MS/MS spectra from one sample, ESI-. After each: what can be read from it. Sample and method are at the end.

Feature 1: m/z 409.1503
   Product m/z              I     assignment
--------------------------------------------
       59.0139              7      C2H3O2-
       96.9601            100
      138.9706              7
      149.0244             19      C8H5O3-
      150.0323             32     C8H6O3-•
      165.0557             54      C9H9O3-
      177.0407              6      C6H9O6-
      195.0661             10    C10H11O4-
      301.1078              8
      361.1297             19    C19H21O7-
Identity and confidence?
Ion C20H25O9-, likely [M-H]- of C20H26O9; structure open. (p = 0.94). Collision energy 27.5.
Possible structures for C20H26O9 [M-H]- (probability): COc1cc(C(O)C(CO)Oc2ccc(C(O)C(O)CO)cc2OC)ccc1O: 0.49 | other: 0.51

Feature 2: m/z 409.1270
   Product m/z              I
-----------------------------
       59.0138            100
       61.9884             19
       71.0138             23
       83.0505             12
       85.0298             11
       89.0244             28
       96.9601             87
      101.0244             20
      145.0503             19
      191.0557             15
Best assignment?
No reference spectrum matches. No formula scored well. Small ions: 101.0244 C4H5O3-, 89.0244 C3H5O3-, 85.0298 C4H5O2-, 83.0505 C5H7O-, 71.0138 C3H3O2-, 59.0138 C2H3O2-. Collision energy 27.5.

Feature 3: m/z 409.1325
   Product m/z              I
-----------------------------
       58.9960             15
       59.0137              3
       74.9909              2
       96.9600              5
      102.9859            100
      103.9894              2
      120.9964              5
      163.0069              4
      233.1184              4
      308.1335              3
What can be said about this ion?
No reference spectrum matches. Ranked ion formulas (unconfirmed): C20H25O7S- (score 0.41, explains 76%). Collision energy 27.5.

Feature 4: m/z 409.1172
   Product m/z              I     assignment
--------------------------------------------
       59.0138              4      C2H3O2-
       71.0138              2
       79.9573              6
       80.9652              2
       95.9524              6
       96.9601             84        HO4S-
      177.0405              5      C6H9O6-
      241.0025              5     C6H9O8S-
      256.9972              5     C6H9O9S-
      409.1172            100    precursor
Which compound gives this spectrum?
Ion C16H25O10S-, likely [M-H]- of C16H26O10S; structure open. (p = 0.87). Collision energy 27.5.

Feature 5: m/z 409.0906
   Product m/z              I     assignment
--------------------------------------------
       59.0137              8      C2H3O2-
       61.9881              6
       96.9601              7
      148.0167             18
      150.0325             10
      153.0558             19      C8H9O3-
      163.0401             26      C9H7O3-
      165.0556             12      C9H9O3-
      181.0506             35      C9H9O4-
      211.0611            100    C10H11O5-
Annotation?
Ion C16H22ClO10-, likely [M+Cl]- of C16H22O10; structure open. (p = 0.81). Collision energy 27.5.

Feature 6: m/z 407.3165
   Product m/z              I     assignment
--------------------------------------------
       57.0345             57       C3H5O-
       81.0345             22       C5H5O-
      109.0295             23      C6H5O2-
      123.0816             95      C8H11O-
      125.0245            100      C6H5O3-
      125.0608             68      C7H9O2-
      167.0713             29     C9H11O3-
      279.2693             14     C19H35O-
      281.2482             15
      345.3162             13
Best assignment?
Best ion formula, uncertain: C25H43O4-. (p = 0.86). Collision energy 27.5.

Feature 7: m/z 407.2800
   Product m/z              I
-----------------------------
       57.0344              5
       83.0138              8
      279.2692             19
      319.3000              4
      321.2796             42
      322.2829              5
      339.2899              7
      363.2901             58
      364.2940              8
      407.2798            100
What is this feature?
Ion C24H39O5-, likely [M-H]- of C24H40O5; structure open. Collision energy 27.5.

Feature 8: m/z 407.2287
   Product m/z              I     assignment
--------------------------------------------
       59.0138            100      C2H3O2-
       72.9931              4
       96.9600              7
       99.0452             39      C5H7O2-
      211.1339              4
      213.0919              3
      231.1021              2
      247.0974              3
      275.0914              3
      307.1185              4
What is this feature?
Best ion formula, uncertain: C19H35O9-. (p = 0.52). Collision energy 27.5.

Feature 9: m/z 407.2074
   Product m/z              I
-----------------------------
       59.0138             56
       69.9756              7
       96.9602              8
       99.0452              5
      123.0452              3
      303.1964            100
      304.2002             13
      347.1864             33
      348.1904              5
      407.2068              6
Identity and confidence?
The ion is C22H31O7-. Collision energy 27.5.

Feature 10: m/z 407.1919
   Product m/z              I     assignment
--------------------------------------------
       59.0138            100      C2H3O2-
      112.9880             17       C4HO4-
      140.0116             47     C6H4O4-•
      155.0350             25      C7H7O4-
      185.1182             42    C10H17O3-
      199.0248             42      C8H7O6-
      225.1130             16    C12H17O4-
      226.1166             14
      227.1173             18
      231.0509             49     C9H11O7-
Annotation?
Best ion formula, uncertain: C18H31O10-. (p = 0.59). Collision energy 27.5.

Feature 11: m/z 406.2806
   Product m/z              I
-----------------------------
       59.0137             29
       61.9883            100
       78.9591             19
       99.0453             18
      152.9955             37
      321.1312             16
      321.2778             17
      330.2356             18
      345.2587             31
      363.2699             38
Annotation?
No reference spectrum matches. No formula scored well. Small ions: 99.0453 C5H7O2-, 59.0137 C2H3O2-. Collision energy 27.5.

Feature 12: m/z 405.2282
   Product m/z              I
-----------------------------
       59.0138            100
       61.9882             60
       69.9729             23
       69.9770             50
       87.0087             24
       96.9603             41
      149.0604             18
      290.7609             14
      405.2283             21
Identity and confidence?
Best ion formula, uncertain: C23H33O6-. Much of the strong signal is not assigned to this ion. Collision energy 27.5.

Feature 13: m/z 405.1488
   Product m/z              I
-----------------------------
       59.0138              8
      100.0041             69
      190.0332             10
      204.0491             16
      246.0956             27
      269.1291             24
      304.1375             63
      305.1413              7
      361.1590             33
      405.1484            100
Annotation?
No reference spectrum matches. No formula scored well. Mass differences fit CO2 to 361.1590. Small ions: 100.0041 C3H2NO3-, 59.0138 C2H3O2-. Collision energy 27.5.

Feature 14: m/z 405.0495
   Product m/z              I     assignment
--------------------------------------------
       59.0138             24      C2H3O2-
       71.0138             13      C3H3O2-
       73.0295              5      C3H5O2-
       79.9573              4
       89.0245             11      C3H5O3-
       96.9601            100        HO4S-
      101.0244              8      C4H5O3-
      113.0244              5      C5H5O3-
      253.0718              6    C12H13O6-
      405.0497             49    precursor
Identity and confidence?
Ion C15H17O11S-, likely [M-H]- of C15H18O11S; structure open. (p = 0.71). Collision energy 27.5.

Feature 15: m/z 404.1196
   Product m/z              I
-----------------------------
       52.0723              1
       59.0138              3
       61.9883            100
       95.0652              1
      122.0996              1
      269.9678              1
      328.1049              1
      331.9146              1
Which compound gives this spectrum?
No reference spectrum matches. Ranked ion formulas (unconfirmed): C16H22NO11- (score 0.84, explains 71%). Collision energy 27.5.

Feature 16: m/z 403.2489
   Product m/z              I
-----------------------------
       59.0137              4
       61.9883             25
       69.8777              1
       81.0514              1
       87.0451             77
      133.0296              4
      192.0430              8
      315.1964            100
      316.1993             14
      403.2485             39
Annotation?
The ion is C24H35O5-. Collision energy 27.5.

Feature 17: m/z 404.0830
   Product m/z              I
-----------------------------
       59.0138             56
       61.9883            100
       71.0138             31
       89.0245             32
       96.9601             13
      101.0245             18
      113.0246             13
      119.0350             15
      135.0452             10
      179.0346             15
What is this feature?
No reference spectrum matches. No formula scored well. Small ions: 113.0246 C5H5O3-, 101.0245 C4H5O3-, 89.0245 C3H5O3-, 71.0138 C3H3O2-, 59.0138 C2H3O2-. Collision energy 27.5.

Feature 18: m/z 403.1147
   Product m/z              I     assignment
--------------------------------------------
       59.0138             47      C2H3O2-
      190.0511             22    C10H8NO3-
      239.1189             34   C15H15N2O-
      253.0618             30   C14H9N2O3-
      271.1550             23
      283.1087             90  C16H15N2O3-
      309.0878             28
      315.1268             38
      327.0987             92  C17H15N2O5-
      371.0883            100
Which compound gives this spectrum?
Ion C19H19N2O8-, likely [M-H]- of C19H20N2O8; structure open. (p = 0.89). Collision energy 27.5.

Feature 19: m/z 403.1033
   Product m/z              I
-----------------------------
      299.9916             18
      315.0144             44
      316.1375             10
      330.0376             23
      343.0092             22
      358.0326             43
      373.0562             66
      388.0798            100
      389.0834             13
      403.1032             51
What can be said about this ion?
The ion is C20H19O9-. Collision energy 27.5.

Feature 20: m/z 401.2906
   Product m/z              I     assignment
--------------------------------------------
       61.9882              3
       72.9930             18       C2HO3-
       75.0087             51      C2H3O3-
       80.9650              2
      121.0297              8      C7H5O2-
      325.2742             18
      326.2779              2
      339.2906              5    C21H39O3-
      355.2846              4
      401.2903            100    precursor
Annotation?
Best ion formula, uncertain: C22H41O6-. (p = 0.88). Collision energy 27.5.

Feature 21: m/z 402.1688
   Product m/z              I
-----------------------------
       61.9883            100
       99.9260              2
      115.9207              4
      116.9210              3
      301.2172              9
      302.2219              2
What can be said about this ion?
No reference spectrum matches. Ranked ion formulas (unconfirmed): C18H29NO7P- (score 0.24, explains 51%). Collision energy 27.5.

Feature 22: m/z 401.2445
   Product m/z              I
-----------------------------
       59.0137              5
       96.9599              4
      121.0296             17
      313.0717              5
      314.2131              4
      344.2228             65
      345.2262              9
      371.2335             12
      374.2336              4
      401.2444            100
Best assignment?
Best ion formula, uncertain: C23H33N2O4-. Collision energy 27.5.

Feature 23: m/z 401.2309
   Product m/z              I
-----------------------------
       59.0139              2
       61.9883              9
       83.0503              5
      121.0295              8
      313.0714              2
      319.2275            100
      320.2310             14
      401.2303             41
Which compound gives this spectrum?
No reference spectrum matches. No formula scored well. Small ions: 121.0295 C7H5O2-. Collision energy 27.5.

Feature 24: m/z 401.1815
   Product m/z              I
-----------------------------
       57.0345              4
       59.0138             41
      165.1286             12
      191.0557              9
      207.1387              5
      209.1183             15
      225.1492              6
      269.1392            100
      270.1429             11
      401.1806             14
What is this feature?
Ion C19H29O9-, likely [M-H]- of C19H30O9; structure open. Collision energy 27.5.

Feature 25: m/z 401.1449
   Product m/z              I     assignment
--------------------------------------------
       59.0138             97      C2H3O2-
       71.0137             28      C3H3O2-
       93.0347             28       C6H5O-
      149.0455             25      C5H9O5-
      165.1283             49     C11H17O-
      183.1389            100    C11H19O2-
      191.0558             45     C7H11O6-
      227.1292             68    C12H19O4-
      269.1390             94
      269.1747             26
What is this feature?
Best ion formula, uncertain: C18H25O10-. (p = 0.78). Collision energy 27.5.
Possible structures for C18H26O10 [M-H]- (probability): CC1OC(OC2C(Oc3ccccc3)OC(CO)C(O)C2O)C(O)C(O)C1O: 0.08 | CC1OC(C2(Oc3ccccc3)OC(CO)C(O)C(O)C2O)C(O)C(O)C1O: 0.03 | other: 0.89

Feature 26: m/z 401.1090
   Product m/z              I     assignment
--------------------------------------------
       59.0138             55      C2H3O2-
       61.9883             28
       71.0138             35      C3H3O2-
       87.0087             57      C3H3O3-
      179.0712             58    C10H11O3-
      265.0716             71    C13H13O6-
      277.0718             36    C14H13O6-
      295.0820             85
      355.1033             25
      401.1086            100    precursor
What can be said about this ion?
The ion is C17H21O11-. (p = 0.98). Collision energy 27.5.

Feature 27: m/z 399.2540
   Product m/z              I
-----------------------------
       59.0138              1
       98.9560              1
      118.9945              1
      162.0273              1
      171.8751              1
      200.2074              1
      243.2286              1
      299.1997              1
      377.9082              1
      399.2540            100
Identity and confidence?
Best ion formula, uncertain: C25H35O4-. Collision energy 27.5.

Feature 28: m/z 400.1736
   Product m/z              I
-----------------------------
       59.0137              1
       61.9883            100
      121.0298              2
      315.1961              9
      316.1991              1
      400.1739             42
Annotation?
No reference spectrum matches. Ranked ion formulas (unconfirmed): C18H30N3O3S2- (score 0.37, explains 93%). Collision energy 27.5.

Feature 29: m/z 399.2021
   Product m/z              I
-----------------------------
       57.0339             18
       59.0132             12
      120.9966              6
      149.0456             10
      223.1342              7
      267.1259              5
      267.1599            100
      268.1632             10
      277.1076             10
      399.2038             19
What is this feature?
Ion C20H31O8-, likely [M-H]- of C20H32O8; structure open. Collision energy 27.5.

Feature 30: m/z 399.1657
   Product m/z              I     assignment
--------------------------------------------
       59.0138             74      C2H3O2-
       89.0245             17      C3H5O3-
      120.9966             22
      149.0455            100      C5H9O5-
      189.1281             10
      191.0560              9     C7H11O6-
      223.1339             47    C13H19O3-
      267.1237             27    C14H19O5-
      267.1598             22
      277.1077             26
Annotation?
Ion C19H27O9-, likely [M-H]- of C19H28O9; structure open. (p = 0.82). Collision energy 27.5.

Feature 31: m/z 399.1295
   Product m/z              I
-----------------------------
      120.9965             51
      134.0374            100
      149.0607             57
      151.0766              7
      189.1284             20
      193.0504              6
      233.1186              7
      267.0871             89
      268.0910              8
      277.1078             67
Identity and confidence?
Best ion formula, uncertain: C18H23O10-. Collision energy 27.5.

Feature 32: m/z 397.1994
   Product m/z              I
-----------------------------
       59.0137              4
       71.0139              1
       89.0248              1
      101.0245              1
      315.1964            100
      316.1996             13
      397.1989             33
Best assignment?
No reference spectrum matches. No formula scored well. Collision energy 27.5.

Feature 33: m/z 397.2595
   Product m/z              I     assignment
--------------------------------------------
       59.0138            100      C2H3O2-
       71.0139              1
Annotation?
Ion C22H37O6-, likely [M-H]- of C22H38O6; structure open. (p = 0.81). Collision energy 27.5.

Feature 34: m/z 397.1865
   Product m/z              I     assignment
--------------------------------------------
       80.0268             43      C5H4O-•
       89.0246              7      C3H5O3-
      149.0456             31      C5H9O5-
      189.1285            100     C13H17O-
      190.1322              9
      221.1546             56    C14H21O2-
      222.1577              4
      233.1182             34    C14H17O3-
      251.1286             15
      265.1442             13
What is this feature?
Best ion formula, uncertain: C20H29O8-. (p = 0.57). Collision energy 27.5.

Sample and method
Species named by the depositors: Helianthus annuus
Instrument: Q Exactive
Dataset: Reference metabolome of Helianthus annuus, several tissues, redundant spectra removed
